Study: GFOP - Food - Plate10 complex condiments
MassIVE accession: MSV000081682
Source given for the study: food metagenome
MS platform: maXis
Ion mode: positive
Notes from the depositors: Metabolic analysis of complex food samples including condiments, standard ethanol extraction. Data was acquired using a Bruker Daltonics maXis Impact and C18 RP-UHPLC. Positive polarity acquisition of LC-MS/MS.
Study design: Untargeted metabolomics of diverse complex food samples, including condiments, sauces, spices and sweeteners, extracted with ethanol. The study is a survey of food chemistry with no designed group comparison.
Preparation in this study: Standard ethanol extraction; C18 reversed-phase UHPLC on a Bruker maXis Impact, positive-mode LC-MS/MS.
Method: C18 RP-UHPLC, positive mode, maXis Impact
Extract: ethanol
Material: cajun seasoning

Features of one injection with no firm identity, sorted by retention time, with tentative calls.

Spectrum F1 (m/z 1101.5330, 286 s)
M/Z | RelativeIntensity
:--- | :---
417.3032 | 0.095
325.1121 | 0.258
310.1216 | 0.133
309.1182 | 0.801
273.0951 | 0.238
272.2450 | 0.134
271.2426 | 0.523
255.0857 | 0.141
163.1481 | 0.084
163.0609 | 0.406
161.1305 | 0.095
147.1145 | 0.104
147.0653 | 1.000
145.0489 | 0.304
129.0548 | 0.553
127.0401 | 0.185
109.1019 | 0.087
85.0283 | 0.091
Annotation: [M+H]+ of C50H84O26; a weak lead is C=CC(C)(CCC=C(C)CCC=C(C)CCC=C(C)COC1OC(COC2OC(C)C(O)C(O)C2O)C(O)C(O)C1OC1OC(CO)C(O)C(O)C1O)OC1OC(CO)C(OC2OC(CO)C(O)C(O)C2O)C(O)C1O or something close to it.
Peaks:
- 325.1121: C12H21O10+
- 309.1182: C12H21O9+
- 271.2426: C20H31+
- 255.0857: C12H15O6+
- 163.1481: C12H19+
- 163.0609: C6H11O5+
- 147.0653: C6H11O4+
- 145.0489: C6H9O4+
- 129.0548: C6H9O3+
- 109.1019: C8H13+
- 85.0283: C4H5O2+
Candidates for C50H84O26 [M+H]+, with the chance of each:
- C=CC(C)(CCC=C(C)CCC=C(C)CCC=C(C)COC1OC(COC2OC(C)C(O)C(O)C2O)C(O)C(O)C1OC1OC(CO)C(O)C(O)C1O)OC1OC(CO)C(O)C(O)C1OC1OC(CO)C(O)C(O)C1O, p=0.20
- Capsianoside III, C=CC(C)(CCC=C(C)CCC=C(C)CCC=C(C)COC1OC(CO)C(O)C(O)C1OC1OC(COC2OC(C)C(O)C(O)C2O)C(O)C(O)C1O)OC1OC(CO)C(O)C(O)C1OC1OC(CO)C(O)C(O)C1O, p=0.17
- C=CC(C)(CCC=C(C)CCC=C(C)CCC=C(C)COC1OC(COC2OC(C)C(O)C(O)C2O)C(O)C(O)C1OC1OC(CO)C(O)C(O)C1O)OC1OC(CO)C(OC2OC(CO)C(O)C(O)C2O)C(O)C1O, p=0.05
- C=CC(C)(CCC=C(C)CCC=C(C)C(O)CC=C(C)COC1OC(COC2OC(C)C(O)C(O)C2O)C(OC2OC(C)C(O)C(O)C2O)C(O)C1O)OC1OC(CO)C(O)C(O)C1OC1OC(CO)C(O)C(O)C1O, p=0.04
- not listed, p=0.54

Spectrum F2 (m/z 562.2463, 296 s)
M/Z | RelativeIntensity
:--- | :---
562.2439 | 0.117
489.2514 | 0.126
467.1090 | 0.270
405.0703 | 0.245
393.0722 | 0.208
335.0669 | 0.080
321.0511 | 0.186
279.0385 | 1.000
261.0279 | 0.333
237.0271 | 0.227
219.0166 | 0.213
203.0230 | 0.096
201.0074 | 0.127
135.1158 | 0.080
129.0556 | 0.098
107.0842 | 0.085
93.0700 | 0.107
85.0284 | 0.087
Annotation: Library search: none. No confident formula. By mass alone: 93.0700 C7H9+, 85.0284 C4H5O2+.

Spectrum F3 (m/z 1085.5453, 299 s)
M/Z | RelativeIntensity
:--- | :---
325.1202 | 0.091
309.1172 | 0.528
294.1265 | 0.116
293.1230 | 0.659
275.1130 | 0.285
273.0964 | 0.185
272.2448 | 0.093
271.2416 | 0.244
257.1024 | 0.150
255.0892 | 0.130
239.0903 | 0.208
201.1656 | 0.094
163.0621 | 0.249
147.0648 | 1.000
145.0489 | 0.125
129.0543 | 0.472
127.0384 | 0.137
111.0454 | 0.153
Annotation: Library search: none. No confident formula.

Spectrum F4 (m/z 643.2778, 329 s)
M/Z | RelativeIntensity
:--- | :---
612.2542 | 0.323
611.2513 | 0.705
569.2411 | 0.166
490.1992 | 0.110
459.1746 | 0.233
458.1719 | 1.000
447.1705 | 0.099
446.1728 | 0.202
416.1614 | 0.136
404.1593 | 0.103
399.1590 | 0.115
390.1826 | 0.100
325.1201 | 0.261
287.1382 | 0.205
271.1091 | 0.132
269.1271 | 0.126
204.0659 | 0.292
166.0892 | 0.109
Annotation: Tentatively Ep-PxB-6, C=CC1=C(C)C(=Cc2[nH]c(C3c4[nH]c(Cc5[nH]c(C=O)c(C)c5CCO)c(C)c4C(=O)C3C(=O)OC)c(CCC(=O)O)c2C)NC1=O (C35H38N4O8, [M+H]+).
Peaks:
- 611.2513: C34H35N4O7+ (loss of CH4O)
- 458.1719: C26H24N3O5+
- 447.1705: C29H23N2O3+
- 416.1614: C24H22N3O4+
- 404.1593: C23H22N3O4+
- 399.1590: C26H23O4+
- 325.1201: C21H15N3O+•
- 287.1382: C16H19N2O3+
- 204.0659: C11H10NO3+
Candidates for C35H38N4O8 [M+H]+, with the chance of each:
- Ep-PxB-6, C=CC1=C(C)C(=Cc2[nH]c(C3c4[nH]c(Cc5[nH]c(C=O)c(C)c5CCO)c(C)c4C(=O)C3C(=O)OC)c(CCC(=O)O)c2C)NC1=O, p=0.65
- not listed, p=0.35

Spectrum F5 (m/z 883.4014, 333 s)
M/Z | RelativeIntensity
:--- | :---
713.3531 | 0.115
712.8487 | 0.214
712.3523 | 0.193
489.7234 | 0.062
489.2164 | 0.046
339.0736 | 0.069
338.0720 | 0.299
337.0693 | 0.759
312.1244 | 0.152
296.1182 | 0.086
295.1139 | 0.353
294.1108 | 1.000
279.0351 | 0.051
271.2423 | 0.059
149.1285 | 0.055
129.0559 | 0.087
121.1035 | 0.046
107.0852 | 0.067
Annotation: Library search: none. No confident formula. By mass alone: 149.1285 C6H17N2O2+, 107.0852 C8H11+.

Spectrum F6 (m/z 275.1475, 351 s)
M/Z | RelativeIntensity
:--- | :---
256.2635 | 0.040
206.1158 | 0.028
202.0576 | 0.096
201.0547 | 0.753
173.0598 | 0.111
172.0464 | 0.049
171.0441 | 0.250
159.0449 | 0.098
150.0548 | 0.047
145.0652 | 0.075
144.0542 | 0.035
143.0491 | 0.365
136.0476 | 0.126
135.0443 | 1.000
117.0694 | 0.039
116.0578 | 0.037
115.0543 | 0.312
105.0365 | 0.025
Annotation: Tentative composition C16H20NO3+. The selected precursor is its M+1 isotope peak.

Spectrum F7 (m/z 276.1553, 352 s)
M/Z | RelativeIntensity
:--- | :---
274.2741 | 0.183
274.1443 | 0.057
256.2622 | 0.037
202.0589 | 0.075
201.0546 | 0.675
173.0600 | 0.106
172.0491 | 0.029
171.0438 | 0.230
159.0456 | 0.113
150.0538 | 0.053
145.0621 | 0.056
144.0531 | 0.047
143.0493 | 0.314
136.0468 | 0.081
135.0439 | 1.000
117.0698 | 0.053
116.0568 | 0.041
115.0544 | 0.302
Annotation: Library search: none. No confident formula.

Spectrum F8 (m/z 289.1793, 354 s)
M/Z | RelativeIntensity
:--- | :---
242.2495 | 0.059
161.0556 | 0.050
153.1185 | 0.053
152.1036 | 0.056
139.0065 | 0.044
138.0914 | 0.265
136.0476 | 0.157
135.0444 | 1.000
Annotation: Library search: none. Tentative formulas, best first: C18H25O3+ 0.36. By mass alone: 138.0914 C8H12NO+.

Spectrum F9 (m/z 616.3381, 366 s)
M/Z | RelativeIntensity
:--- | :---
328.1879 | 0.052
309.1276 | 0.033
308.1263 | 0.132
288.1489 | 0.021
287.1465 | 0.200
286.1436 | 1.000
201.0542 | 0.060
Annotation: Tentative composition C36H46N3O6+. Another ion of the same compound would help confirm this.
Peaks:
- 308.1263: C16H20O6+•
- 286.1436: C17H20NO3+
- 201.0542: C12H9O3+

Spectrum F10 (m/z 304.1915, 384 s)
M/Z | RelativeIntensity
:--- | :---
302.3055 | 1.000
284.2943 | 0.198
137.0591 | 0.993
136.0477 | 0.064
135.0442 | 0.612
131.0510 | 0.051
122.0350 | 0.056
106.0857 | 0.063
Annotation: Tentative composition C18H26NO3+.
Peaks:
- 137.0591: C8H9O2+
- 135.0442: C8H7O2+

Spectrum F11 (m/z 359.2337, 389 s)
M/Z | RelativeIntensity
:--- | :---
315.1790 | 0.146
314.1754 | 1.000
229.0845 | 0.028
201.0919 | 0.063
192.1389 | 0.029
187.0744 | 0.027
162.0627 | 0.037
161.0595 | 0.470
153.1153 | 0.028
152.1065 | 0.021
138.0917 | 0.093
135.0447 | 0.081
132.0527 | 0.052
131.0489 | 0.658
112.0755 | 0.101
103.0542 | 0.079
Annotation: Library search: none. Tentative formulas, best first: C21H31N2O3+ 0.31. Mass differences fit C2H7N to 314.1754. By mass alone: 138.0917 C8H12NO+, 112.0755 C6H10NO+, 103.0542 C8H7+.

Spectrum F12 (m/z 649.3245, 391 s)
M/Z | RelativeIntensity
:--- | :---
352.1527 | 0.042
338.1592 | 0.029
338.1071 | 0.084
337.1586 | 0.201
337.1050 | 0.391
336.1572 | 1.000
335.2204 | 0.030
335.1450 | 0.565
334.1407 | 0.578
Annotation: Tentative composition C38H46N2NaO6+.
Peaks:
- 352.1527: C19H23NNaO4+
- 337.1050: C18H18NaO5+
- 336.1572: C19H23NNaO3+
- 334.1407: C19H21NNaO3+

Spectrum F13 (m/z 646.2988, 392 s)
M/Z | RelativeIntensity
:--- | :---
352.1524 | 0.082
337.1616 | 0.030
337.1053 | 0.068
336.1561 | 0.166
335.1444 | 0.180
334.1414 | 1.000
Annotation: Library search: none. Tentative formulas, best first: C35H45NNaO9+ 0.46.

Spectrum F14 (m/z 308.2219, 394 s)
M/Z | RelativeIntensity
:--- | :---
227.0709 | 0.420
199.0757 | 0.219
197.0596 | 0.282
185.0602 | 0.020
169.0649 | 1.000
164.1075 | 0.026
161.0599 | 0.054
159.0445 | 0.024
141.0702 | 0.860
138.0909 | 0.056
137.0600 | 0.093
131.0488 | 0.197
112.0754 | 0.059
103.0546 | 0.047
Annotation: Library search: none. No confident formula. By mass alone: 137.0600 C8H9O2+, 112.0754 C6H10NO+.

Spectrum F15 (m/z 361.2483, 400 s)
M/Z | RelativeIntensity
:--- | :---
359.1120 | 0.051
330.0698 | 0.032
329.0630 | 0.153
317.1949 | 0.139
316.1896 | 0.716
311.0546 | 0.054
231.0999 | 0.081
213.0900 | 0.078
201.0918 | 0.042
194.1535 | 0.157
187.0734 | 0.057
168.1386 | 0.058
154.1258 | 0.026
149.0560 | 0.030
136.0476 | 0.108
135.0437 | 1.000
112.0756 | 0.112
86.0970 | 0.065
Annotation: Ion C21H33N2O3+, likely [M+H]+ of C21H32N2O3; structure open.
Peaks:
- 316.1896: C19H26NO3+ (loss of C2H7N)
- 201.0918: C13H13O2+
- 194.1535: C12H20NO+
- 168.1386: C10H18NO+
- 135.0437: C8H7O2+
- 112.0756: C6H10NO+
- 86.0970: C5H12N+

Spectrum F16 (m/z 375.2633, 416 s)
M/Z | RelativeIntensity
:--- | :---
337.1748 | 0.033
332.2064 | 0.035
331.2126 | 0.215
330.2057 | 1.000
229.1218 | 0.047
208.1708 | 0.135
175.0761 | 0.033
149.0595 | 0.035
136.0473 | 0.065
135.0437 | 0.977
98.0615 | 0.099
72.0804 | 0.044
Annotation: Ion C22H35N2O3+, likely [M+H]+ of C22H34N2O3; structure open. Likely class: Benzodioxoles.
Peaks:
- 330.2057: C20H28NO3+ (loss of C2H7N)
- 229.1218: C15H17O2+
- 135.0437: C8H7O2+
- 72.0804: C4H10N+

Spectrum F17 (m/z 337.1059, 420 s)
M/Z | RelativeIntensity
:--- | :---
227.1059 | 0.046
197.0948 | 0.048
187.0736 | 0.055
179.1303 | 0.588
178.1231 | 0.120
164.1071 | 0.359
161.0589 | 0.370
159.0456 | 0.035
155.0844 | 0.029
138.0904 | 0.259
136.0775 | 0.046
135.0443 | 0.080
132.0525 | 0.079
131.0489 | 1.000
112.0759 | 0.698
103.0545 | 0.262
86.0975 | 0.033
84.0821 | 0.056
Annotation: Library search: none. No confident formula. By mass alone: 164.1071 C10H14NO+, 112.0759 C6H10NO+, 103.0545 C8H7+.

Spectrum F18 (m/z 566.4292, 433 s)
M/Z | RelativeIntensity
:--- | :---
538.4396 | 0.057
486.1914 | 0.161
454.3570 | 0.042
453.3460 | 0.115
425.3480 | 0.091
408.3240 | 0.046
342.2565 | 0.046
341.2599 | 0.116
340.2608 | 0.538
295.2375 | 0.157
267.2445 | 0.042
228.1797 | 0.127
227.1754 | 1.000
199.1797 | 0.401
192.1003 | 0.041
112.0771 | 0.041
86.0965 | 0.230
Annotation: [M+H]+ of C30H55N5O5; a weak lead is Viscumamide, CCC(C)C1NC(=O)C(CC(C)C)NC(=O)C(C(C)CC)NC(=O)C(CC(C)C)NC(=O)C(CC(C)C)NC1=O or something close to it.
Peaks:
- 425.3480: C23H45N4O3+
- 295.2375: C17H31N2O2+
- 227.1754: C12H23N2O2+
- 199.1797: C11H23N2O+
- 86.0965: C5H12N+
Candidates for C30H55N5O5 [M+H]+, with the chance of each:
- CC(C)CC1NC(=O)C(CC(C)C)NC(=O)C(CC(C)C)NC(=O)C(CC(C)C)NC(=O)C(CC(C)C)NC1=O, p=0.19
- Viscumamide, CCC(C)C1NC(=O)C(CC(C)C)NC(=O)C(C(C)CC)NC(=O)C(CC(C)C)NC(=O)C(CC(C)C)NC1=O, p=0.13
- Clavatustide C, CCC(C)C1NC(=O)C(CC(C)C)NC(=O)C(CC(C)C)NC(=O)C(CC(C)C)NC(=O)C(C(C)CC)NC1=O, p=0.07
- Cyclo-(L-Ile-Leu-Leu-Leu-Leu), CCC(C)C1NC(=O)C(CC(C)C)NC(=O)C(CC(C)C)NC(=O)C(CC(C)C)NC(=O)C(CC(C)C)NC1=O, p=0.07
- not listed, p=0.54

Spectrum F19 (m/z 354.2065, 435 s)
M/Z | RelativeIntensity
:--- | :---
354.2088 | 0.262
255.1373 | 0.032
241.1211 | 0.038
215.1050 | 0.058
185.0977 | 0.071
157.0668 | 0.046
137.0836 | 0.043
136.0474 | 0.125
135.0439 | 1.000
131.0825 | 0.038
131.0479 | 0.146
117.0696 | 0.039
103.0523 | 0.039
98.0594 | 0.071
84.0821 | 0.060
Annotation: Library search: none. Tentative formulas, best first: C22H28NO3+ 0.66. If right, neutral C22H27NO3, [M+H]+. If C22H28NO3+: assigned ions: 135.0439 C8H7O2+, 98.0594 C5H8NO+.

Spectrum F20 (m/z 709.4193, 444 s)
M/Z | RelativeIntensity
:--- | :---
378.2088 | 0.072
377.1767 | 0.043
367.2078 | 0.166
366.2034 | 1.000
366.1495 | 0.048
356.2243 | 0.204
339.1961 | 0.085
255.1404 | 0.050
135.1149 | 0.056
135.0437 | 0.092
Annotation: Likely Piperolein B, O=C(CCCCCCC=Cc1ccc2c(c1)OCO2)N1CCCCC1 (C21H29NO3, [2M+Na]+). Likely class: Benzodioxoles. Another ion of the same compound would help confirm this.
Peaks:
- 366.2034: C21H29NNaO3+
- 366.1495: C25H20NO2+
- 356.2243: C25H28N2+•
- 339.1961: C22H27O3+
- 135.0437: C8H7O2+

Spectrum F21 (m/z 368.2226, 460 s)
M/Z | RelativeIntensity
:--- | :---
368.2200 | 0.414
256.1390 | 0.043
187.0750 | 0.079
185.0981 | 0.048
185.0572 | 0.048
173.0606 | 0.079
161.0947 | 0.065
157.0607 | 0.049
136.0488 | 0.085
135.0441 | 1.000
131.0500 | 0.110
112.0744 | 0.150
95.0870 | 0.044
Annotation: Ion formula C23H30NO3+; adduct and structure open. Likely class: Benzodioxoles. A better scan would help confirm this.
Peaks:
- 368.2200: C23H30NO3+ precursor
- 187.0750: C12H11O2+
- 173.0606: C11H9O2+
- 135.0441: C8H7O2+
- 131.0500: C9H7O+

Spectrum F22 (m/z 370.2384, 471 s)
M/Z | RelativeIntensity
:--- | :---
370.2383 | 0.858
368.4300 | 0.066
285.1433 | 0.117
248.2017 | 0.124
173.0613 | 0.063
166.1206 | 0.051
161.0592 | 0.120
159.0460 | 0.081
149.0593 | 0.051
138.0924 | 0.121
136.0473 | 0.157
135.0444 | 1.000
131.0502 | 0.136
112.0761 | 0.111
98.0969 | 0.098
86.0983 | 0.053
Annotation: Ion C23H32NO3+, likely [M+H]+ of C23H31NO3; structure open. A better scan would help confirm this.
Peaks:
- 370.2383: C23H32NO3+ precursor
- 248.2017: C16H26NO+
- 161.0592: C10H9O2+
- 149.0593: C9H9O2+
- 138.0924: C8H12NO+
- 135.0444: C8H7O2+
- 131.0502: C9H7O+
- 112.0761: C6H10NO+
- 98.0969: C6H12N+
Candidates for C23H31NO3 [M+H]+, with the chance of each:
- O=C(C=CCCCCCCC=Cc1ccc2c(c1)OCO2)N1CCCCC1, p=0.30
- not listed, p=0.70

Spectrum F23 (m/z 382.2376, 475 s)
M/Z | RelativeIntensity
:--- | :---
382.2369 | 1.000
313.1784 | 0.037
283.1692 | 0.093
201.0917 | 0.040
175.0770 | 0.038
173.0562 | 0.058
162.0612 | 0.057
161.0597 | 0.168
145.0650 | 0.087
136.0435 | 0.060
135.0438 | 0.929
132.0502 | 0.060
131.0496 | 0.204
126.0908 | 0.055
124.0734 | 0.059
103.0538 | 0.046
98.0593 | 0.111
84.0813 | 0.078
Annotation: [M+H]+ of C24H31NO3; a weak lead is O=C(C=CC=CCCCCCCC=Cc1ccc2c(c1)OCO2)N1CCCC1 or something close to it.
Peaks:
- 382.2369: C24H32NO3+ precursor
- 283.1692: C19H23O2+ (loss of C5H9NO)
- 201.0917: C13H13O2+
- 161.0597: C10H9O2+
- 145.0650: C10H9O+
- 135.0438: C8H7O2+
- 131.0496: C9H7O+
- 126.0908: C7H12NO+
- 103.0538: C8H7+
- 98.0593: C5H8NO+
- 84.0813: C5H10N+
Candidates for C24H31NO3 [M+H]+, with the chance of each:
- O=C(C=CC=CCCCCCCC=Cc1ccc2c(c1)OCO2)N1CCCC1, p=0.60
- CC(C)CNC(=O)C=CC=CCCCCC=CC=Cc1ccc2c(c1)OCO2 (in silico), p=0.03
- not listed, p=0.37
